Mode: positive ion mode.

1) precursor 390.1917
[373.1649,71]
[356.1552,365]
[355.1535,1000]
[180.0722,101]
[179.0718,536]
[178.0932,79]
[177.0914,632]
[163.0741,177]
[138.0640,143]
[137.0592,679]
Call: [M+NH4]+ of C21H24O6; best candidate, uncertain: Tetrahydrocurcumin, COc1cc(CCC(=O)CC(=O)CCc2ccc(O)c(OC)c2)ccc1O. Class: Diarylheptanoids. Elutes at 4.2 min.
Peaks: 373.1649 = C21H25O6+ (NH3 lost); 355.1535 = C21H23O5+ (H2O + NH3 lost); 179.0718 = C10H11O3+; 177.0914 = C11H13O2+; 137.0592 = C8H9O2+
Chance of each structure for C21H24O6 [M+NH4]+: 64% Tetrahydrocurcumin, COc1cc(CCC(=O)CC(=O)CCc2ccc(O)c(OC)c2)ccc1O; 13% COc1ccc(CCC(=O)CC(=O)CCc2ccc(O)c(OC)c2)cc1O; 9% 1,7-bis(3-hydroxy-4-methoxyphenyl)heptane-3,5-dione, COc1ccc(CCC(=O)CC(=O)CCc2ccc(OC)c(O)c2)cc1O; 3% COc1cc(CCC(=O)CC(=O)CCc2ccc(O)c(CO)c2)ccc1O; 11% other

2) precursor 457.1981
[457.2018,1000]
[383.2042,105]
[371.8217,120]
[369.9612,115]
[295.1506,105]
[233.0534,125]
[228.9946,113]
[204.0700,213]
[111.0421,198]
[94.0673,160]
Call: Ion formula C24H31FNaO6+; adduct and structure open. This ion alone may not settle the call. Elutes at 4.3 min.

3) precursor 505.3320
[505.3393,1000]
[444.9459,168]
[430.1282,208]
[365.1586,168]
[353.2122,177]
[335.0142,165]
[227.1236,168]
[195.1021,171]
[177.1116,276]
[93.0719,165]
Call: Tentative composition C24H50NaO9+. This ion alone may not settle the call. Elutes at 4.5 min.

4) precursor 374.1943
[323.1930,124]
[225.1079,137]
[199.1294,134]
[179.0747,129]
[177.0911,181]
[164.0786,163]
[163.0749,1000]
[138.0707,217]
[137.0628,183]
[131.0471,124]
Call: Tentative composition C21H28NO5+. This scan alone may not settle the call. Much of the strong signal is not assigned to this ion. Elutes at 4.6 min.

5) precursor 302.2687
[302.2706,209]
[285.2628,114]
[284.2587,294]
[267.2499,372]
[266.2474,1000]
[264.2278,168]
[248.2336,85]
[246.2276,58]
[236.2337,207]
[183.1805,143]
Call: Likely formula C17H35NO3 ([M+H]+, ion C17H36NO3+). This scan alone may not settle the call. Elutes at 4.7 min.
Peaks: 302.2706 = C17H36NO3+ (precursor); 284.2587 = C17H34NO2+ (H2O lost); 266.2474 = C17H32NO+ (2 H2O lost)
Chance of each structure for C17H35NO3 [M+H]+: 6% 2-dodecyl-5-(hydroxymethyl)pyrrolidine-3,4-diol, CCCCCCCCCCCCC1NC(CO)C(O)C1O; 4% 2-(hydroxymethyl)-6-undecylpiperidine-3,4-diol, CCCCCCCCCCCC1CC(O)C(O)C(CO)N1; 90% other

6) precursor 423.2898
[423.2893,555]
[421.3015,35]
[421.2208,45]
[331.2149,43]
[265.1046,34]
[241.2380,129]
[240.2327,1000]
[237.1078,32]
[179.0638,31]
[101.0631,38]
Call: [M+H]+ of C20H42N2O5S; probably CCCCCCCCCCCC(=O)NCCC[N+](C)(C)CC(O)CS(=O)(=O)[O-] or a near isomer. Class: Fatty Acyls. Elutes at 4.7 min.
Peaks: 423.2893 = C20H43N2O5S+ (precursor); 240.2327 = C15H30NO+
Chance of each structure for C20H42N2O5S [M+H]+: 77% CCCCCCCCCCCC(=O)NCCC[N+](C)(C)CC(O)CS(=O)(=O)[O-]; 23% other

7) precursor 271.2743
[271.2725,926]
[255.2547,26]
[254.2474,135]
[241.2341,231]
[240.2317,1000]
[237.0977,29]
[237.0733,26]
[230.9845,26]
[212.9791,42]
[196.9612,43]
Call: [M+H]+ of C16H34N2O; a weak lead is putrescine-C12:0, CCCCCCCCCCCC(=O)NCCCCN or something close to it. This scan alone may not settle the call. Elutes at 4.7 min.
Peaks: 271.2725 = C16H35N2O+ (precursor); 254.2474 = C16H32NO+ (NH3 lost); 240.2317 = C15H30NO+ (CH5N lost)

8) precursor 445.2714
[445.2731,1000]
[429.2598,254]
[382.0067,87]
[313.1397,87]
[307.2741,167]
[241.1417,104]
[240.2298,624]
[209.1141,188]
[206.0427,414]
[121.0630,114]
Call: Tentative composition C20H42N2NaO5S+. Elutes at 4.7 min.

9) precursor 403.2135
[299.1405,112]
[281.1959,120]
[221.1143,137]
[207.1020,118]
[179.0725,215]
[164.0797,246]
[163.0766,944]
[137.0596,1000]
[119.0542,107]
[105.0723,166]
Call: Likely formula C23H30O6 ([M+H]+, ion C23H31O6+). This scan alone may not settle the call. Elutes at 4.8 min.
Peaks: 207.1020 = C12H15O3+; 163.0766 = C10H11O2+; 137.0596 = C8H9O2+
Chance of each structure for C23H30O6 [M+H]+: 14% CCOC(CCc1ccc(O)c(OC)c1)CC(=O)CCc1ccc(O)c(OC)c1 (in silico); 86% other

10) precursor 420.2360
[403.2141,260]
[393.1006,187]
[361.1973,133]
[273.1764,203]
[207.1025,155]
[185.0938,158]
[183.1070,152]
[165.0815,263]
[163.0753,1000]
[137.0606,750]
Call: Tentative composition C23H34NO6+. This ion alone may not settle the call. Elutes at 4.8 min.
Peaks: 403.2141 = C23H31O6+ (NH3 lost); 207.1025 = C12H15O3+; 163.0753 = C10H11O2+; 137.0606 = C8H9O2+

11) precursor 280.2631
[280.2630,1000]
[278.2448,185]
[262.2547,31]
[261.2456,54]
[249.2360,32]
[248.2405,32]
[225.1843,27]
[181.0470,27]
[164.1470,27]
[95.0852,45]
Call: Tentative composition C18H34NO+. Elutes at 4.9 min.

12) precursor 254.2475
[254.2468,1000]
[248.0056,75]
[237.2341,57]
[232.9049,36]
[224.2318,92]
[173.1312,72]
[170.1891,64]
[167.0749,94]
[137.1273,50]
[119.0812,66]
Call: Tentative composition C16H32NO+. This scan alone may not settle the call. Elutes at 5.0 min.

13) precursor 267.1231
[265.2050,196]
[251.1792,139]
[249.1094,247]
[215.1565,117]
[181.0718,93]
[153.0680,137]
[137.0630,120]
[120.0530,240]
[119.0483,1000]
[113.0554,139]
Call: Ion formula C14H19O5+; adduct and structure open. This scan alone may not settle the call. Elutes at 5.1 min.

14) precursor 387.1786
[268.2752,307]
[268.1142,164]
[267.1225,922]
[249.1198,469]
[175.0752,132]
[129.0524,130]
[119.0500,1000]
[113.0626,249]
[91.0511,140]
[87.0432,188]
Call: Tentative composition C22H27O6+. This scan alone may not settle the call. Elutes at 5.1 min.

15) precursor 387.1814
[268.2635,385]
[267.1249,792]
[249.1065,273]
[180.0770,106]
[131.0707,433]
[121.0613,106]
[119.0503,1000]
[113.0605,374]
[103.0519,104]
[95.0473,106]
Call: Likely formula C22H26O6 ([M+H]+, ion C22H27O6+). Class: Benzene and substituted derivatives. Elutes at 5.1 min.
Peaks: 267.1249 = C14H19O5+; 180.0770 = C10H12O3+•; 131.0707 = C6H11O3+; 119.0503 = C8H7O+; 113.0605 = C6H9O2+
Chance of each structure for C22H26O6 [M+H]+: 25% Cc1ccc(C2OC3COC(c4ccc(C)cc4)OC3C(C(O)CO)O2)cc1; 15% Cc1ccc(C2OCC(C(O)C(O)C3COC(c4ccc(C)cc4)O3)O2)cc1; 60% other

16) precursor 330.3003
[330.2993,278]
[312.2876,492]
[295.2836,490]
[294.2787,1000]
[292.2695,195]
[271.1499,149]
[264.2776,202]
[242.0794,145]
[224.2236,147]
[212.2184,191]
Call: Ion formula C19H40NO3+; adduct and structure open. Much of the strong signal is not assigned to this ion. Elutes at 5.2 min.

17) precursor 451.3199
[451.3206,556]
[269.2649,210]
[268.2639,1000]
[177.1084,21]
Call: [M+H]+ of C22H46N2O5S; a weak lead is CCCCCCCCCCCCCC(=O)NCCC[N+](C)(C)CC(O)CS(=O)(=O)[O-] or something close to it. Elutes at 5.2 min.
Peaks: 451.3206 = C22H47N2O5S+ (precursor); 268.2639 = C17H34NO+
Chance of each structure for C22H46N2O5S [M+H]+: 67% CCCCCCCCCCCCCC(=O)NCCC[N+](C)(C)CC(O)CS(=O)(=O)[O-]; 33% other

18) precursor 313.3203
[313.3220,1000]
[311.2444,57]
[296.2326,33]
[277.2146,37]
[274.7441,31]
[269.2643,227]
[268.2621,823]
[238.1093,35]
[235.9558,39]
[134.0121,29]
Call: Likely formula C19H40N2O ([M+H]+, ion C19H41N2O+). This scan alone may not settle the call. Elutes at 5.3 min.
Peaks: 313.3220 = C19H41N2O+ (precursor); 268.2621 = C17H34NO+ (C2H7N lost)
Chance of each structure for C19H40N2O [M+H]+: 34% N-[3-(dimethylamino)propyl]tetradecanamide, CCCCCCCCCCCCCC(=O)NCCCN(C)C; 8% N-[2-(dimethylamino)ethyl]pentadecanamide, CCCCCCCCCCCCCCC(=O)NCCN(C)C; 3% N-[3-(dimethylamino)propyl]-2-hexyloctanamide, CCCCCCC(CCCCCC)C(=O)NCCCN(C)C; 3% N-[2-(dimethylamino)ethyl]-N-methyltetradecanamide, CCCCCCCCCCCCCC(=O)N(C)CCN(C)C; 52% other

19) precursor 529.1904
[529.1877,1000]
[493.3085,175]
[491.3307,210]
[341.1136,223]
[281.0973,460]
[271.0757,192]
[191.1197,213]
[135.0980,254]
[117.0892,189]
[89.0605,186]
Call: By mass alone: 89.0605 C4H9O2+. Elutes at 5.4 min.

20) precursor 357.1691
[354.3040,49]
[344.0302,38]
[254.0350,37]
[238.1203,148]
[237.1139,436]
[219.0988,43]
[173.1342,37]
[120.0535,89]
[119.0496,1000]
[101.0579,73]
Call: Tentative composition C21H25O5+. This scan alone may not settle the call. Elutes at 5.5 min.
Peaks: 238.1203 = C13H18O4+•; 237.1139 = C13H17O4+; 119.0496 = C8H7O+

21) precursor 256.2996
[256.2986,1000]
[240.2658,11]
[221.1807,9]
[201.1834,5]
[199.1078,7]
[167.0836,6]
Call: Tentative composition C17H38N+. Elutes at 5.6 min.

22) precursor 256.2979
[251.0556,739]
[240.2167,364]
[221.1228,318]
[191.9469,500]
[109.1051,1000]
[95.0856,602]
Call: Ion formula C17H38N+; adduct and structure open. This scan alone may not settle the call. Elutes at 5.6 min.

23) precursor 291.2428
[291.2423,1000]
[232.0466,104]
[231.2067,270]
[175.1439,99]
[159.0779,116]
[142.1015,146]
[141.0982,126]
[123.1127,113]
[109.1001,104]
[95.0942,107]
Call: Not annotated. Elutes at 5.7 min.

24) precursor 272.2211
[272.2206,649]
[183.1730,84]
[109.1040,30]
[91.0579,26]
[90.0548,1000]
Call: [M+H]+ of C15H29NO3; probably 2-(dodecanoylamino)propanoic acid, CCCCCCCCCCCC(=O)NC(C)C(=O)O or a near isomer. Class: Carboxylic acids and derivatives. Elutes at 5.8 min.
Peaks: 272.2206 = C15H30NO3+ (precursor); 90.0548 = C3H8NO2+
Chance of each structure for C15H29NO3 [M+H]+: 40% 2-(dodecanoylamino)propanoic acid, CCCCCCCCCCCC(=O)NC(C)C(=O)O; 17% N-Dodecanoyl-N-methylglycine, CCCCCCCCCCCC(=O)N(C)CC(=O)O; 43% other

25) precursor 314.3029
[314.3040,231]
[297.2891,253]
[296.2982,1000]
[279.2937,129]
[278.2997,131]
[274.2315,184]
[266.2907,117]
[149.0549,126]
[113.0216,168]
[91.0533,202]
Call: Ion formula C19H40NO2+; adduct and structure open. This scan alone may not settle the call. Much of the strong signal is not assigned to this ion. Elutes at 5.8 min.

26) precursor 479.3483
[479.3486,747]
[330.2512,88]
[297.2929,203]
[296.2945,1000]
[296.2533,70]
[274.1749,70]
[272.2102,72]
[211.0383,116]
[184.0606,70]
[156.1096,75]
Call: [M+H]+ of C24H50N2O5S; a weak lead is CCCCCCCCCCCCCCCC(=O)NCCC[N+](C)(C)CC(O)CS(=O)(=O)[O-] or something close to it. This scan alone may not settle the call. Elutes at 5.8 min.
Peaks: 479.3486 = C24H51N2O5S+ (precursor); 296.2945 = C19H38NO+; 184.0606 = C8H10NO4+
Chance of each structure for C24H50N2O5S [M+H]+: 62% CCCCCCCCCCCCCCCC(=O)NCCC[N+](C)(C)CC(O)CS(=O)(=O)[O-]; 38% other

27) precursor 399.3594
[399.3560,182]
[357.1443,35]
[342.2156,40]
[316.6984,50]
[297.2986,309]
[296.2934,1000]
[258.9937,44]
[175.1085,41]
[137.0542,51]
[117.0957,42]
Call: [M+H]+ of C23H46N2O3; probably pendecamaine, CCCCCCCCCCCCCCCC(=O)NCCC[N+](C)(C)CC(=O)[O-] or a near isomer. This scan alone may not settle the call. Elutes at 5.9 min.
Peaks: 399.3560 = C23H47N2O3+ (precursor); 296.2934 = C19H38NO+; 175.1085 = C7H15N2O3+
Chance of each structure for C23H46N2O3 [M+H]+: 75% pendecamaine, CCCCCCCCCCCCCCCC(=O)NCCC[N+](C)(C)CC(=O)[O-]; 25% other

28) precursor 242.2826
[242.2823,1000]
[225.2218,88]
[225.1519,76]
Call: Ion formula C16H36N+; adduct and structure open. This scan alone may not settle the call. Elutes at 5.9 min.

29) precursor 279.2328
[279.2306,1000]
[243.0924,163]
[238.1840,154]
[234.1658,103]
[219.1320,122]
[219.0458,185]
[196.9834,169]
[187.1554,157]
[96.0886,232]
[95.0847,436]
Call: Ion formula C18H31O2+; adduct and structure open. This scan alone may not settle the call. Elutes at 5.9 min.

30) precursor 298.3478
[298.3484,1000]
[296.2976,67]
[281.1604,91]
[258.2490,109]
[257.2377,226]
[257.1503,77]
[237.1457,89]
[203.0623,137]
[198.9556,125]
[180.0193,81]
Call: Tentative composition C20H44N+. Elutes at 6.0 min.

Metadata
Sample origin: Homo sapiens
Instrument: maXis
Preparation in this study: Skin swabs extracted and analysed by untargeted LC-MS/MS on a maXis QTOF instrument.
Material: skin swab
Clinical group: psoriasis
Data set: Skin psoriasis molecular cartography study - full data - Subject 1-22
